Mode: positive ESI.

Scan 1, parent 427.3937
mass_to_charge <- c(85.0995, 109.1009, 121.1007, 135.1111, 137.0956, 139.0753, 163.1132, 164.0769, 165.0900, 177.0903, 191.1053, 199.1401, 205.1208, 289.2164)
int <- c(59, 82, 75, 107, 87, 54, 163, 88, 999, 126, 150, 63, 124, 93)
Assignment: Ion formula probably C30H51O+. Some main peaks are unassigned, so the spectrum may be mixed. tR 9.8 min.

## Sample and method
Organism: Homo sapiens
MS platform: maXis impact HD
Study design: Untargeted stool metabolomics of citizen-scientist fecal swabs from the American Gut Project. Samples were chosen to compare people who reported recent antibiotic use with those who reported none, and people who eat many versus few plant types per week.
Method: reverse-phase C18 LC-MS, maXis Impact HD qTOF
Extract: 90% ethanol-water
Material: stool (fecal swab)
Title: American Gut Phase 1 - Metabolomics
Tags: human, stool, fecal, metabolome
Accession: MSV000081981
